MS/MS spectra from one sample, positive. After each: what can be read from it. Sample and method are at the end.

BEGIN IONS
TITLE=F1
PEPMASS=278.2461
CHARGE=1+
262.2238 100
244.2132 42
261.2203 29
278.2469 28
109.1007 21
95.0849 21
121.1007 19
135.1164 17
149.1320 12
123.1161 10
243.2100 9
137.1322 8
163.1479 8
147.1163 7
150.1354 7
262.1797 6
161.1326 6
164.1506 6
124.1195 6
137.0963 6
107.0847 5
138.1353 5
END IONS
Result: Best ion formula, uncertain: C18H32NO+. RT 11.3 min.

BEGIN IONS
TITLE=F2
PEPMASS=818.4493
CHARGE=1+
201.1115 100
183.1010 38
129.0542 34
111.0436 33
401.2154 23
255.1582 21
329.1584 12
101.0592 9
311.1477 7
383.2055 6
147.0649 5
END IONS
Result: Tentatively O=C1CCCCC(=O)OCCCCOC(=O)CCCCC(=O)OCCCCOC(=O)CCCCC(=O)OCCCCOC(=O)CCCCC(=O)OCCCCO1 (C40H64O16, [M+NH4]+). Confidence 0.61. RT 10.7 min.
Structure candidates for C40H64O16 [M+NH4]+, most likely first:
61% O=C1CCCCC(=O)OCCCCOC(=O)CCCCC(=O)OCCCCOC(=O)CCCCC(=O)OCCCCOC(=O)CCCCC(=O)OCCCCO1
39% something else
Annotated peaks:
101.0592 C5H9O2+
111.0436 C6H7O2+
129.0542 C6H9O3+
147.0649 C6H11O4+
183.1010 C10H15O3+
201.1115 C10H17O4+
255.1582 C14H23O4+
311.1477 C16H23O6+
329.1584 C16H25O7+
383.2055 C20H31O7+
401.2154 C20H33O8+

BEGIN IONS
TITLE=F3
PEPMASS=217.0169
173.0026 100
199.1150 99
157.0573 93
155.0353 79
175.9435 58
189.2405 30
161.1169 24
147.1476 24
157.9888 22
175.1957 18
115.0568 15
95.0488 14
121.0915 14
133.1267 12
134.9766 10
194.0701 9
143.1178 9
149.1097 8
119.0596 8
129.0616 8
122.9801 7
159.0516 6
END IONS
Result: Small ions: 95.0488 C6H7O+. Formula: undetermined. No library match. RT 10.5 min.

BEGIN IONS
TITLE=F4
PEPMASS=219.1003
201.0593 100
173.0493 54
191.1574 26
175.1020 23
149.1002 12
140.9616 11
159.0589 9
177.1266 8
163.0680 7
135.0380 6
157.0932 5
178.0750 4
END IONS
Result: The ion is C13H15O3+. This scan alone may not settle the call. Some main peaks are unassigned, so the spectrum may be mixed. RT 6.3 min.

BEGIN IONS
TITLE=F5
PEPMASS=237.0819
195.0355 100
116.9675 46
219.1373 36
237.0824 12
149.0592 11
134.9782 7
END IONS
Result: Probably not a sample metabolite as such: calcium adduct ion, CaC8H21O3S+. Confidence 0.54. RT 6.2 min.

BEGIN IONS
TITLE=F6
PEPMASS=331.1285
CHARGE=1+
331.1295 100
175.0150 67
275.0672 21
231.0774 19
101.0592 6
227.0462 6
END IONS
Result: Best ion formula, uncertain: C15H24O6P+. Confidence 0.50. RT 10.1 min.
Structure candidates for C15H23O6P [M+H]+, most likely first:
15% CCCCOP(=O)(OCC1(CO)COC1)Oc1ccccc1 (in silico)
85% something else
Annotated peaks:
101.0592 C5H9O2+
175.0150 C6H8O4P+ loss of C9H16O2
227.0462 C10H12O4P+ loss of C5H12O2
231.0774 C10H16O4P+ loss of C5H8O2
275.0672 C11H16O6P+ loss of C4H8
331.1295 precursor

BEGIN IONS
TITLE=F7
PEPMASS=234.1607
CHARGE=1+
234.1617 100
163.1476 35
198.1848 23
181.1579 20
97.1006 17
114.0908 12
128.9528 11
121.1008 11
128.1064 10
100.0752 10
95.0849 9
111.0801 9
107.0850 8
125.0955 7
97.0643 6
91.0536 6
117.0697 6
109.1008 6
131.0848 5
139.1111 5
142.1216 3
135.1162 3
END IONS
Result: Best ion formula, uncertain: C12H25ClNO+. Confidence 0.79. RT 10.5 min.
Annotated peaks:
95.0849 C7H11+ loss of C5H14ClNO
97.0643 C6H9O+ loss of C6H16ClN
97.1006 C7H13+ loss of C5H12ClNO
100.0752 C5H10NO+ loss of C7H15Cl
107.0850 C8H11+ loss of C4H14ClNO
109.1008 C8H13+ loss of C4H12ClNO
111.0801 C7H11O+ loss of C5H14ClN
114.0908 C6H12NO+ loss of C6H13Cl
121.1008 C9H13+ loss of C3H12ClNO
125.0955 C8H13O+ loss of C4H12ClN
128.1064 C7H14NO+ loss of C5H11Cl
142.1216 C8H16NO+ loss of C4H9Cl
198.1848 C12H24NO+ loss of HCl
234.1617 precursor

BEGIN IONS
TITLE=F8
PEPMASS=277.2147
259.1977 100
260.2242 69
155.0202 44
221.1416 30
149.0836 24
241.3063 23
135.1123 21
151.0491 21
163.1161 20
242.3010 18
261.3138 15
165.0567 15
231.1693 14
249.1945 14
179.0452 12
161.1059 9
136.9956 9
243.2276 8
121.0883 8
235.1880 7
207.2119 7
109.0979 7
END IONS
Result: Best ion formula, uncertain: C18H29O2+. This scan alone may not settle the call. Some main peaks are unassigned, so the spectrum may be mixed. RT 11.1 min.

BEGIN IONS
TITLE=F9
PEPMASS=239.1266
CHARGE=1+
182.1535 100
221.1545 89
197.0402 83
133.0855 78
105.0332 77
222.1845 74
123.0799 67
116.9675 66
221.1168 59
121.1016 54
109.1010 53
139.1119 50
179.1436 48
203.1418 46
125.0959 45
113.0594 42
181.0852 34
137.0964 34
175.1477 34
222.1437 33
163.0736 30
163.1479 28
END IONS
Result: C13H19O4+; most likely C13H18O4 as [M+H]+. No structure assigned. RT 6.1 min.

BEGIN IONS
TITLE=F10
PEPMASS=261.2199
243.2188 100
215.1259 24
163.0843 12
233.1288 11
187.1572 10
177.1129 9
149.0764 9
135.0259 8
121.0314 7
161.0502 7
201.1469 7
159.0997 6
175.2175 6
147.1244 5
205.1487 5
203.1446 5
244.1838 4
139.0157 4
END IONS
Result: The ion is C18H29O+. This scan alone may not settle the call. Some main peaks are unassigned, so the spectrum may be mixed. RT 10.1 min.

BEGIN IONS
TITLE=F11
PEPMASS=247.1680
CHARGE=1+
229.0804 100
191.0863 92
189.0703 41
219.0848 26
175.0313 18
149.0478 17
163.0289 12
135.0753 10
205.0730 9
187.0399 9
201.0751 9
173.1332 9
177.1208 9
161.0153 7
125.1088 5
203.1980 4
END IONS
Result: The ion is C16H23O2+. This scan alone may not settle the call. Some main peaks are unassigned, so the spectrum may be mixed. RT 10.5 min.

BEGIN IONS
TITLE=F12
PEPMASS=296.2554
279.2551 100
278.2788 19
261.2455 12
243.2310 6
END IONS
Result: The ion is C18H34NO2+. This scan alone may not settle the call. Confidence 0.95. RT 6.5 min.
Annotated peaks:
243.2310 C15H31O2+ loss of C3H3N

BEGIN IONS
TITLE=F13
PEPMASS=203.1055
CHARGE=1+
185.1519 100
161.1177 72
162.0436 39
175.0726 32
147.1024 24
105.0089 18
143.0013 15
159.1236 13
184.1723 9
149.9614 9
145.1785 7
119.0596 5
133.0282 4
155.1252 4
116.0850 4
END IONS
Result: The ion is C13H15O2+. This scan alone may not settle the call. Some main peaks are unassigned, so the spectrum may be mixed. RT 6.8 min.

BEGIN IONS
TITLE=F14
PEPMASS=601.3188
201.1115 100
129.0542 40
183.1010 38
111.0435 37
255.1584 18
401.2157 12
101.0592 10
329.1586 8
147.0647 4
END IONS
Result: [M+H]+ of C30H48O12, probably (AA-BD)3 cyclic, O=C1CCCCC(=O)OCCCCOC(=O)CCCCC(=O)OCCCCOC(=O)CCCCC(=O)OCCCCO1. Class: Carboxylic acids and derivatives. Confidence 0.81. RT 9.0 min.
Structure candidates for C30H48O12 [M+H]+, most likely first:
81% (AA-BD)3 cyclic, O=C1CCCCC(=O)OCCCCOC(=O)CCCCC(=O)OCCCCOC(=O)CCCCC(=O)OCCCCO1
19% something else
Annotated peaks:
101.0592 C5H9O2+
111.0435 C6H7O2+
129.0542 C6H9O3+
147.0647 C6H11O4+
183.1010 C10H15O3+
201.1115 C10H17O4+
255.1584 C14H23O4+
329.1586 C16H25O7+
401.2157 C20H33O8+

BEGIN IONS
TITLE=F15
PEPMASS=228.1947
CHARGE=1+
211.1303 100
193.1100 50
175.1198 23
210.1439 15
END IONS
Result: Best ion formula, uncertain: C13H26NO2+. This scan alone may not settle the call. Some main peaks are unassigned, so the spectrum may be mixed. RT 6.3 min.

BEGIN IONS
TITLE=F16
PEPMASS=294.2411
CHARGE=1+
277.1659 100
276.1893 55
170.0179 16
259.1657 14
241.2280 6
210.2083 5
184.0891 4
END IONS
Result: The ion is C18H32NO2+. This scan alone may not settle the call. Some main peaks are unassigned, so the spectrum may be mixed. RT 6.2 min.

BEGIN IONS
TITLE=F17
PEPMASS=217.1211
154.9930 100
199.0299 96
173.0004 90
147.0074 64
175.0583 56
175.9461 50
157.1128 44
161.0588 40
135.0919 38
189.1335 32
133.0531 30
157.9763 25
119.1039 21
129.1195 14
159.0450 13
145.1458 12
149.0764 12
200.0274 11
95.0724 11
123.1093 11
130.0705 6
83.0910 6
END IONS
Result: The ion is C14H17O2+. This scan alone may not settle the call. Some main peaks are unassigned, so the spectrum may be mixed. RT 8.7 min.

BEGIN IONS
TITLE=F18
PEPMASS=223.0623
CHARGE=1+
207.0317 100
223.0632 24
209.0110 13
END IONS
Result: Reads as siloxane background ion. Confidence 0.95. RT 11.3 min.

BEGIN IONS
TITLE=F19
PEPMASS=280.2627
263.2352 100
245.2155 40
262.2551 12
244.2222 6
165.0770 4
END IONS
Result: Best ion formula, uncertain: C18H34NO+. Confidence 0.66. RT 11.2 min.
Annotated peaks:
263.2352 C18H31O+ loss of NH3

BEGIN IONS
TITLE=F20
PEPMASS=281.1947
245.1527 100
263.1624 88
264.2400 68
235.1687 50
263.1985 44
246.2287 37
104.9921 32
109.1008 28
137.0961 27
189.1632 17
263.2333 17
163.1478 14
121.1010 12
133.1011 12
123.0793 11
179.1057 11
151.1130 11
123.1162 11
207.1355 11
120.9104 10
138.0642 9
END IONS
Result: Small ions: 163.1478 C12H19+, 137.0961 C9H13O+, 133.1011 C10H13+, 123.1162 C9H15+, 121.1010 C9H13+, 109.1008 C8H13+. Formula: undetermined. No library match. RT 6.4 min.

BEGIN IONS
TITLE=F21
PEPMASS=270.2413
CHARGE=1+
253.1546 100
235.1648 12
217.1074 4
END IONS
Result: Best ion formula, uncertain: C16H32NO2+. Some main peaks are unassigned, so the spectrum may be mixed. RT 9.8 min.

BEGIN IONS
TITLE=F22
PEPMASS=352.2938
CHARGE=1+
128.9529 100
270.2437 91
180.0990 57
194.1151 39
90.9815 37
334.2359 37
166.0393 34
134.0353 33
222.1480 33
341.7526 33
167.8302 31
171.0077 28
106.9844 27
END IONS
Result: Best ion formula, uncertain: C20H38N3O2+. This scan alone may not settle the call. RT 8.8 min.

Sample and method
Species: Homo sapiens
Mass spectrometer: LTQ Orbitrap Velos
This injection: treatment: MERS-CoV delta4b mutant infection; method: lipidomics, positive mode; material: Calu-3 2B4 cells; time: 7 hours
Study: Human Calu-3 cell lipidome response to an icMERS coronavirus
